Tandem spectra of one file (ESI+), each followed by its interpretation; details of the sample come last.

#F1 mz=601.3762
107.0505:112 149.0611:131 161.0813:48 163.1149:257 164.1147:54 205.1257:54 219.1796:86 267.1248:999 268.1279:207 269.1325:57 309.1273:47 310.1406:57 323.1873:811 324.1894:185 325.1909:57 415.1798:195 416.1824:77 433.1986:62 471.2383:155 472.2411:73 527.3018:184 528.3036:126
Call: Ion C35H53O8+, likely [M+H]+ of C35H52O8; structure open. Class: Benzene and substituted derivatives. Eluted at 8.5 min.
Annotated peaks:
m/z 107.0505 C7H7O+
m/z 149.0611 C9H9O2+
m/z 161.0813 C7H13O4+
m/z 267.1248 C14H19O5+
m/z 309.1273 C23H17O+
m/z 323.1873 C18H27O5+
m/z 471.2383 C27H35O7+
m/z 527.3018 C31H43O7+
Ranked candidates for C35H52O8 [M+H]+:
CC(C)(C)c1cc(CCC(=O)OCC(CO)(CO)COC(=O)CCc2cc(C(C)(C)C)c(O)c(C(C)(C)C)c2)ccc1O (in silico): 0.12
none of these: 0.88

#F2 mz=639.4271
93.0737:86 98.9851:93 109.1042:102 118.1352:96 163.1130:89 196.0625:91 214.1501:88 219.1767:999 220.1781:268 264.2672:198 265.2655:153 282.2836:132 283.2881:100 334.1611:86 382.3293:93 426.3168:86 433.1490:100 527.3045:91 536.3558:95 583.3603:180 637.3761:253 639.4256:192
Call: Ion formula probably C39H59O7+. Another ion of the same compound would help confirm this. Much of the strong signal is not assigned to this ion. Eluted at 8.5 min.

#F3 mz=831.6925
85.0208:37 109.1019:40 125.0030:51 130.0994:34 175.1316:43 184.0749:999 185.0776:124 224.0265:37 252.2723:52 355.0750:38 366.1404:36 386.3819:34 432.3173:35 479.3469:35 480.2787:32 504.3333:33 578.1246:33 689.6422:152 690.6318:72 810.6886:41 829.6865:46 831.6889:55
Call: Ion formula probably C47H96N2O7P+. Eluted at 8.7 min.
Annotated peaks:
m/z 175.1316 C9H19O3+

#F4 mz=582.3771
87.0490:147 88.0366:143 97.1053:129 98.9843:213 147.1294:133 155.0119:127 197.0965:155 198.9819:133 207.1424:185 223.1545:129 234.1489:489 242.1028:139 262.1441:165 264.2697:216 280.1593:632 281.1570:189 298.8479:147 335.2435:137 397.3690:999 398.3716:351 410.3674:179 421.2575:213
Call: A weak lead: PS O-22:0, C28H56NO9P, [M+H]+. Eluted at 8.7 min.
Annotated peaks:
m/z 98.9843 H4O4P+
m/z 197.0965 C14H13O+
m/z 223.1545 C10H23O5+
m/z 234.1489 C14H20NO2+
m/z 242.1028 C11H16NO5+
m/z 262.1441 C15H20NO3+
m/z 264.2697 C18H34N+
m/z 335.2435 C17H35O6+
m/z 397.3690 C25H49O3+

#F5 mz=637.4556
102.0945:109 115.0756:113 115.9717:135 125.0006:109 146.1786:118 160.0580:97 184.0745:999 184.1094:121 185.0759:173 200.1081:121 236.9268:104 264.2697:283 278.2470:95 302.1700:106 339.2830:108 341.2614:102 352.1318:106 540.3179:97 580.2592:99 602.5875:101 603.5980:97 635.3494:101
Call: A weak lead: PC 24:1, C32H62NO8P, [M+NH4]+. Eluted at 8.9 min.
Annotated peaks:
m/z 115.0756 C6H11O2+
m/z 125.0006 C2H6O4P+
m/z 184.1094 C6H19NO3P+
m/z 200.1081 C13H14NO+
m/z 264.2697 C18H34N+
m/z 278.2470 C18H32NO+

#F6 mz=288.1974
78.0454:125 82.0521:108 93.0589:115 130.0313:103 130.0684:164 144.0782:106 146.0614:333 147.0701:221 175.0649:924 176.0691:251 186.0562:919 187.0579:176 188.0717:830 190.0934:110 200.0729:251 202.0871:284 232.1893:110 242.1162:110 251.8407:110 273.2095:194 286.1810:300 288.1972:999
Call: Ion formula probably C18H26NO2+. Much of the strong signal is not assigned to this ion. Eluted at 8.9 min.

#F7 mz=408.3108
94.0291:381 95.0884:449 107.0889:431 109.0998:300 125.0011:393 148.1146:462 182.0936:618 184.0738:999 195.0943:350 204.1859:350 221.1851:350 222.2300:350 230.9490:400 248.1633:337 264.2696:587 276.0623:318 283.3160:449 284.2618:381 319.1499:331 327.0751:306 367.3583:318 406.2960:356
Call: Tentative formulas, best first: C24H42NO4+ (score 0.18, explains 38%). Eluted at 9.0 min.

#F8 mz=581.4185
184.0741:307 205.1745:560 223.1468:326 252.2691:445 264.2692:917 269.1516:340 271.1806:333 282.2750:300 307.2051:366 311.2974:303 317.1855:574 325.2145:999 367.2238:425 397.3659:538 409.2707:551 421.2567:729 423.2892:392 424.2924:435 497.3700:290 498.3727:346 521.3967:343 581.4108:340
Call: Neutral losses: C2H4O2 to 521.3967. Eluted at 9.0 min.

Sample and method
Study organism: Homo sapiens
MS platform: maXis
Study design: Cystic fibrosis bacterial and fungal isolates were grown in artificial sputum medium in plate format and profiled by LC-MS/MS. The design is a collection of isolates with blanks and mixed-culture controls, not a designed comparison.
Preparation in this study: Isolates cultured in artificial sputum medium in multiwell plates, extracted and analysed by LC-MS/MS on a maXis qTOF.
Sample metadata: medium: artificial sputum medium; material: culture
Data set: CF Strains ASM Media
